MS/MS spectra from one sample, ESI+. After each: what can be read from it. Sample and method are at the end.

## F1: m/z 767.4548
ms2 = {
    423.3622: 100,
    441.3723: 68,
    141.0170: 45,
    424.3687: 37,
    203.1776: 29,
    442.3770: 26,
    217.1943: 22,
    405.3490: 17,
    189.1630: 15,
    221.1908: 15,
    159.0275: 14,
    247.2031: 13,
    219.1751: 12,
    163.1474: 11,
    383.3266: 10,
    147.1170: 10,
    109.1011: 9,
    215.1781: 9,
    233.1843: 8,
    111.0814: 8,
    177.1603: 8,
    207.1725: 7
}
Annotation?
Likely Soyasaponin IV, CC1(C)CC(O)C2(C)CCC3(C)C(=CCC4C5(C)CCC(OC6OC(C(=O)O)C(O)C(O)C6OC6OCC(O)C(O)C6O)C(C)(CO)C5CCC43C)C2C1 or a close isomer (C41H66O13, [M+H]+). Eluted at 6.0 min.
Structure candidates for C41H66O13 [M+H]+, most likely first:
  Soyasaponin IV, CC1(C)CC(O)C2(C)CCC3(C)C(=CCC4C5(C)CCC(OC6OC(C(=O)O)C(O)C(O)C6OC6OCC(O)C(O)C6O)C(C)(CO)C5CCC43C)C2C1 30%
  CC1(C)CC(O)C2(C)CCC3(C)C(=CCC4C5(C)CCC(OC6OC(C(=O)O)C(O)C(O)C6OC6OC(CO)C(O)C6O)C(C)(CO)C5CCC43C)C2C1 5%
  something else 65%

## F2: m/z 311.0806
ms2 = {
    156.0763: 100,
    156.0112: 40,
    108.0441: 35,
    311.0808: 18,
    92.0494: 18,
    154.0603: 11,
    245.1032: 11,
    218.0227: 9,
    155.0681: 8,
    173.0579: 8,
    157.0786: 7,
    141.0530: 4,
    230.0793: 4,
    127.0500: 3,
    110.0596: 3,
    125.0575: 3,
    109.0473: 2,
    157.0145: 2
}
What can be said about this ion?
Likely Sulfadimethoxine, COc1cc(NS(=O)(=O)c2ccc(N)cc2)nc(OC)n1 (C12H14N4O4S, [M+H]+). Eluted at 4.4 min.
Structure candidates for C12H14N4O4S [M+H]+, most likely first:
  Sulfadimethoxine, COc1cc(NS(=O)(=O)c2ccc(N)cc2)nc(OC)n1 79%
  sulphamoprine, COc1cc(OC)nc(NS(=O)(=O)c2ccc(N)cc2)n1 9%
  Sulfadoxine, COc1ncnc(NS(=O)(=O)c2ccc(N)cc2)c1OC 5%
  something else 7%

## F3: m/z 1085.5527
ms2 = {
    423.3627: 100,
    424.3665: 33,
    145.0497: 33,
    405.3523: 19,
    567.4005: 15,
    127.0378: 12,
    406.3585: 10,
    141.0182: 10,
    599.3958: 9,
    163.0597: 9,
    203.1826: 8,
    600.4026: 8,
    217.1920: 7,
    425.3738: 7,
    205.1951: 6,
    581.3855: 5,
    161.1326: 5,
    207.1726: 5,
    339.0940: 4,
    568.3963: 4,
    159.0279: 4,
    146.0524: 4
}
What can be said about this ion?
Tentatively CC1=C(O)C(=O)CC(OC2CC(C)(C)CC3C4=CCC5C6(C)CCC(OC7OC(C(=O)O)C(O)C(O)C7OC7OC(CO)C(O)C(O)C7OC7OC(CO)C(O)C(O)C7O)C(C)(CO)C6CCC5(C)C4(C)CCC23C)O1 or a related isomer (C54H84O22, [M+H]+). Class: Prenol lipids. Eluted at 6.0 min.
Structure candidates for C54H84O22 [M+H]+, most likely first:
  CC1=C(O)C(=O)CC(OC2CC(C)(C)CC3C4=CCC5C6(C)CCC(OC7OC(C(=O)O)C(O)C(O)C7OC7OC(CO)C(O)C(O)C7OC7OC(CO)C(O)C(O)C7O)C(C)(CO)C6CCC5(C)C4(C)CCC23C)O1 69%
  CC1=C(O)C(=O)CC(OC23CCC(C)(C)CC2C2=CCC4C5(C)CCC(OC6OC(C(=O)O)C(O)C(O)C6OC6OC(CO)C(O)C(O)C6OC6OC(CO)C(O)C(O)C6O)C(C)(CO)C5CCC4(C)C2(C)CC3C)O1 7%
  something else 24%

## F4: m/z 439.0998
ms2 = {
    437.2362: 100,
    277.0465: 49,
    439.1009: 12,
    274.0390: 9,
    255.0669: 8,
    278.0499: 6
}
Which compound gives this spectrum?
Neutral losses: C6H10O5 to 277.0465. The ion is C21H20NaO9+. Much of the strong signal is not assigned to this ion. Eluted at 3.5 min.

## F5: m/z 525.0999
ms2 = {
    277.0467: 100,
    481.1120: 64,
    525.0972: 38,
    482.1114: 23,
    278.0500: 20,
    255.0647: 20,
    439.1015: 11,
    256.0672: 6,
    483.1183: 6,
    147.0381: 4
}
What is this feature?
Likely Malonyldaidzin, O=C(O)CC(=O)OCC1OC(Oc2ccc3c(=O)c(-c4ccc(O)cc4)coc3c2)C(O)C(O)C1O or a close isomer (C24H22O12, [M+Na]+). Eluted at 3.9 min.
Structure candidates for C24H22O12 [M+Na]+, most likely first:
  Malonyldaidzin, O=C(O)CC(=O)OCC1OC(Oc2ccc3c(=O)c(-c4ccc(O)cc4)coc3c2)C(O)C(O)C1O 43%
  O=C(O)CC(=O)OCC1OC(Oc2cc(O)c3c(=O)c(-c4ccccc4)coc3c2)C(O)C(O)C1O 7%
  something else 50%

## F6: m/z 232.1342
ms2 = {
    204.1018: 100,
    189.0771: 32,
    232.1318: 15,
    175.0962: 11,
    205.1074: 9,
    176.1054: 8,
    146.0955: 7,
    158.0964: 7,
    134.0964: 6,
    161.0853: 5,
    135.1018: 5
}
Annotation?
Neutral losses: C2H4 to 204.1018. Ion formula probably C14H18NO2+. A better scan would help confirm this. Eluted at 5.2 min.
Structure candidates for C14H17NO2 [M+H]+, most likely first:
  6-ethoxy-2,2,4-trimethylquinolin-8-one, CCOC1=CC(=O)C2=NC(C)(C)C=C(C)C2=C1 14%
  something else 86%

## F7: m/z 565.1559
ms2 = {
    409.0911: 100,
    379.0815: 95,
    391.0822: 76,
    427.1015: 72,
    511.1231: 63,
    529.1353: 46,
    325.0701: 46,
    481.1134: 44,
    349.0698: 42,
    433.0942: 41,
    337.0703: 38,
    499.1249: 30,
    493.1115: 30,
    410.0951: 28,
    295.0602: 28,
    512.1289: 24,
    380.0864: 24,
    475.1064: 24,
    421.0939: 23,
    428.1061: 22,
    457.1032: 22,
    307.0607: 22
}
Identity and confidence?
Neutral losses: 2 H2O to 529.1353, 3 H2O to 511.1231. The ion is C26H29O14+. Class: Flavonoids. Eluted at 3.5 min.

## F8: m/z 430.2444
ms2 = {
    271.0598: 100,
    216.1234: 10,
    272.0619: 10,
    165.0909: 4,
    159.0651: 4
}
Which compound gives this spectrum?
The ion is C21H36NO8+. A better scan would help confirm this. Much of the strong signal is not assigned to this ion. Eluted at 3.9 min.

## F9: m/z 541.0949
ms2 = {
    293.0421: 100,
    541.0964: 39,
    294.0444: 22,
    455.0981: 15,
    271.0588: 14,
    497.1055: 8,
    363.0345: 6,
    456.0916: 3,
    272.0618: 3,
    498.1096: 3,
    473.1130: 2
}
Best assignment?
Likely Malonylgenistin, O=C(O)CC(=O)OCC1OC(Oc2cc(O)c3c(=O)c(-c4ccc(O)cc4)coc3c2)C(O)C(O)C1O or a close isomer (C24H22O13, [M+Na]+). Eluted at 4.2 min.
Structure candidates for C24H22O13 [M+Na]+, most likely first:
  Malonylgenistin, O=C(O)CC(=O)OCC1OC(Oc2cc(O)c3c(=O)c(-c4ccc(O)cc4)coc3c2)C(O)C(O)C1O 23%
  O=C(O)CC(=O)OCC1OC(Oc2cc(O)c3c(=O)cc(-c4ccc(O)cc4)oc3c2)C(O)C(O)C1O 16%
  something else 61%

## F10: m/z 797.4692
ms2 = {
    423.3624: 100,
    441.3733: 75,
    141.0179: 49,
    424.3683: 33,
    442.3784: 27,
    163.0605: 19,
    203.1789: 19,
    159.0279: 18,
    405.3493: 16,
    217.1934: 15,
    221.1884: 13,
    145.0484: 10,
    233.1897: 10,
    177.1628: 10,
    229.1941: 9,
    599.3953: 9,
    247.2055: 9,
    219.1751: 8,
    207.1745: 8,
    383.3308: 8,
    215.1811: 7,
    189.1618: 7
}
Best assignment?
Tentatively Soyasaponin III, CC1(C)CC(O)C2(C)CCC3(C)C(=CCC4C5(C)CCC(OC6OC(C(=O)O)C(O)C(O)C6OC6OC(CO)C(O)C(O)C6O)C(C)(CO)C5CCC43C)C2C1 or a related isomer (C42H68O14, [M+H]+). Class: Prenol lipids. Eluted at 5.9 min.
Structure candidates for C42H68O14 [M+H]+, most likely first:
  Soyasaponin III, CC1(C)CC(O)C2(C)CCC3(C)C(=CCC4C5(C)CCC(OC6OC(C(=O)O)C(O)C(O)C6OC6OC(CO)C(O)C(O)C6O)C(C)(CO)C5CCC43C)C2C1 69%
  CC1(C)CC2C3=CCC4C5(C)CCC(OC6OC(C(=O)O)C(O)C(O)C6OC6OC(CO)C(O)C(O)C6O)C(C)(CO)C5CCC4(C)C3(C)CCC2(C)CC1O 7%
  something else 24%

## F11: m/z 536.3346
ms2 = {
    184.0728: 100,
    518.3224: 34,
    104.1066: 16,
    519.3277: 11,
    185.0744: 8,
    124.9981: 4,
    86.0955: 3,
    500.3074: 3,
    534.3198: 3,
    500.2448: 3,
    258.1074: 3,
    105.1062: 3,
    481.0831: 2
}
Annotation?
Neutral losses: H2O to 518.3224. Likely formula C26H50NO8P ([M+H]+, ion C26H51NO8P+). Eluted at 5.8 min.

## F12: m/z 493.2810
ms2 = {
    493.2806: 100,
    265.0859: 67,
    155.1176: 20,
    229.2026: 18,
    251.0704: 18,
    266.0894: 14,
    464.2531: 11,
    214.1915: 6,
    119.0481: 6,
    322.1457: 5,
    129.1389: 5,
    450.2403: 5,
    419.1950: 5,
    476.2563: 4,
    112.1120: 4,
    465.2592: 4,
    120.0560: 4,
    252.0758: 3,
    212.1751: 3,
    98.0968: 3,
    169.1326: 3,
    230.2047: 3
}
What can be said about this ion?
Tentatively O=C1C2c3cc(ccc3OC2c2ccc(O)cc2)C2CC(O)=NCCCN1CCCCNCCCN2 or a related isomer (C28H36N4O4, [M+H]+). Eluted at 3.5 min.
Structure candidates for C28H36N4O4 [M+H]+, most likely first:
  O=C1C2c3cc(ccc3OC2c2ccc(O)cc2)C2CC(O)=NCCCN1CCCCNCCCN2 35%
  O=C1CC2NCCCNCCCCN(CCCN1)C(=O)C=Cc1ccc(O)c(c1)Oc1ccc2cc1 12%
  O=C1CC2NCCCNCCCCN(CCCN1)C(=O)C1c3c(cccc32)OC1c1ccc(O)cc1 11%
  O=C1CC2NCCCCNCCCN(CCCN1)C(=O)C1c3cc2ccc3OC1c1ccc(O)cc1 6%
  something else 36%

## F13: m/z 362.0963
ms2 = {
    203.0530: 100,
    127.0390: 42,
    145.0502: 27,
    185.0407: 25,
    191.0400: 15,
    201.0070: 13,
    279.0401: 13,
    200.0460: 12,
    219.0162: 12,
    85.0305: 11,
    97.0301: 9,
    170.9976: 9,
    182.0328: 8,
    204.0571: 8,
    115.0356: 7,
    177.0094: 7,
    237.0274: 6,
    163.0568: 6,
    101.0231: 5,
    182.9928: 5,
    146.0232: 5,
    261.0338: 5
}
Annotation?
Fragments with one fitting formula: 127.0390 C6H7O3+, 101.0231 C4H5O3+. No formula scored well. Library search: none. Eluted at 0.4 min.

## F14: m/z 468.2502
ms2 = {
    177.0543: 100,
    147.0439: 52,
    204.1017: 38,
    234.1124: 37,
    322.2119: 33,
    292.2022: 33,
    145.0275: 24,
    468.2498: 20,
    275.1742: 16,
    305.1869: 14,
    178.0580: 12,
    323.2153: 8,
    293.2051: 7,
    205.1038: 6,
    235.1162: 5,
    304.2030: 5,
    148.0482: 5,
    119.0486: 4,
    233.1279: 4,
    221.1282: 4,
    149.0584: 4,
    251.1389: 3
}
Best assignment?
Tentatively COc1cc(C=CC(=O)NCCCCN(CCCN)C(=O)C=Cc2ccc(O)cc2)ccc1O or a related isomer (C26H33N3O5, [M+H]+). Class: Cinnamic acids and derivatives. Eluted at 3.9 min.
Structure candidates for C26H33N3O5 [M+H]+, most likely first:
  COc1cc(C=CC(=O)NCCCCN(CCCN)C(=O)C=Cc2ccc(O)cc2)ccc1O 12%
  COc1cc(C=CC(=O)NCCCCNCCCNC(=O)C=Cc2ccc(O)cc2)ccc1O 11%
  COc1cc(C=CC(=O)N(CCCCN)CCCNC(=O)C=Cc2ccc(O)cc2)ccc1O 10%
  COc1cc(C=CC(=O)NCCCNCCCCNC(=O)C=Cc2ccc(O)cc2)ccc1O 5%
  something else 62%

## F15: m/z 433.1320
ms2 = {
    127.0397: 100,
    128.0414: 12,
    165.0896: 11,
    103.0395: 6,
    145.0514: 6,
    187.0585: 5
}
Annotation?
Ion formula probably C18H25O12+. A better scan would help confirm this. Eluted at 3.0 min.
Structure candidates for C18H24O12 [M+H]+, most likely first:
  Licoagroside B, Cc1occc(=O)c1OC1OC(COC(=O)CC(C)(O)CC(=O)O)C(O)C(O)C1O 11%
  something else 89%

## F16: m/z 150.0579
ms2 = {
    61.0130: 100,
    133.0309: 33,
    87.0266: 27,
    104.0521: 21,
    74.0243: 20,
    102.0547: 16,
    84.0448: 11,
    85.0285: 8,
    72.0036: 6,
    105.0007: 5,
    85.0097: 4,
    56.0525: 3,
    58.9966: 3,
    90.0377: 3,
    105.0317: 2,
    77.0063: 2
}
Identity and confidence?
Neutral losses: NH3 to 133.0309, CH2O2 to 104.0521, CH4S to 102.0547. Best structure, with high confidence: Methionine, CSCCC(N)C(=O)O (C5H11NO2S, [M+H]+). Eluted at 0.4 min.
Structure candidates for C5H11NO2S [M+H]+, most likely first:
  Methionine, CSCCC(N)C(=O)O 96%
  something else 4%

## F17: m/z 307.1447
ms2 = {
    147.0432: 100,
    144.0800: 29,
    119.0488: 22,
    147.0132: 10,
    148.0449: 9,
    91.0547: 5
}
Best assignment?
[M+H]+ of C19H18N2O2; best candidate, uncertain: O=C(C=Cc1ccc(O)cc1)NCCc1c[nH]c2ccccc12. Eluted at 5.1 min.
Structure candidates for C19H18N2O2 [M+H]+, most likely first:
  O=C(C=Cc1ccc(O)cc1)NCCc1c[nH]c2ccccc12 57%
  O=C(C=Cc1ccc(O)cc1)NCCc1cc2ccccc2[nH]1 3%
  something else 40%

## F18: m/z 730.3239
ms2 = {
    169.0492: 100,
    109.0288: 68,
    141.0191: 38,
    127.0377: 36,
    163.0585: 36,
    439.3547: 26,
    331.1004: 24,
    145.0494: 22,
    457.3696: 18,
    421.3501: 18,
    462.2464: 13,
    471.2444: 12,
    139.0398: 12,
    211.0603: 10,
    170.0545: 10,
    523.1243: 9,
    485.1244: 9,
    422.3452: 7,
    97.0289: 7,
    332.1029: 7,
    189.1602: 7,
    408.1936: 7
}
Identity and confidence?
Fragments with one fitting formula: 109.0288 C6H5O2+, 97.0289 C5H5O2+. No formula scored well. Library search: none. Eluted at 5.4 min.

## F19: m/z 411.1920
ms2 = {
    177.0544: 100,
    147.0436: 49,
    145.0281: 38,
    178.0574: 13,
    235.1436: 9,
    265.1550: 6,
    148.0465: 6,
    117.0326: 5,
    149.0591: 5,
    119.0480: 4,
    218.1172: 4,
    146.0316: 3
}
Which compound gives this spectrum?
Likely COc1cc(C=CC(=O)NCCCCNC(=O)C=Cc2ccc(O)cc2)ccc1O (C23H26N2O5, [M+H]+). Eluted at 4.5 min.
Structure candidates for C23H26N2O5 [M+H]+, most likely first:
  COc1cc(C=CC(=O)NCCCCNC(=O)C=Cc2ccc(O)cc2)ccc1O 72%
  Coumaroyl feruloylputrescine, COc1cc(C=CC(=O)N(CCCCN)C(=O)C=Cc2ccc(O)cc2)ccc1O 4%
  something else 24%

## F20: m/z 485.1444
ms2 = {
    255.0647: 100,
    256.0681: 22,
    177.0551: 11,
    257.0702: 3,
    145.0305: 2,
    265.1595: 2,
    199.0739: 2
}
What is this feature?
Ion formula probably C25H25O10+. Class: Isoflavonoids. Eluted at 4.6 min.

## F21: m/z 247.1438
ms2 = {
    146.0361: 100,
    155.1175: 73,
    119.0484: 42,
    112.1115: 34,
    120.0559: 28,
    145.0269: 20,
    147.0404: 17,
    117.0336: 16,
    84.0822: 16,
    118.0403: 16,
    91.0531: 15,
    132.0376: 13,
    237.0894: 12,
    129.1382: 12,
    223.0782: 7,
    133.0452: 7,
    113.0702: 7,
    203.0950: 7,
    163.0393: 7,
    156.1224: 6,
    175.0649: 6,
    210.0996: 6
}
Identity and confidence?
Fragments with one fitting formula: 113.0702 C5H9N2O+, 112.1115 C7H14N+. Tentative formulas, best first: C14H19N2O2+ (58% of fragment height). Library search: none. Eluted at 3.5 min.

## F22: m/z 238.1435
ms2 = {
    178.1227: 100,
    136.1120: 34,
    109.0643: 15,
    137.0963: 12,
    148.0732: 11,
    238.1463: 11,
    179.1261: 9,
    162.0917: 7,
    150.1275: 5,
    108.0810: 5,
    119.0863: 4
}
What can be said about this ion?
Neutral losses: C2H4O2 to 178.1227. Likely formula C13H19NO3 ([M+H]+, ion C13H20NO3+). Eluted at 5.4 min.

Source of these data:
Source given for the study: food metagenome
Acquired on: maXis
Preparation in this study: Ethanol extraction of food samples; C18 reversed-phase UHPLC on a Bruker maXis Impact, positive-mode LC-MS/MS.
Extract: ethanol
Method: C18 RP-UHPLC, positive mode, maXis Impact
Food group: Grain_mixtures_zoo_foods_corn_base
Material: fruit blend flavor parrots & conures ML 66
Dataset: GFOP - Food - Plate15 grain
Repository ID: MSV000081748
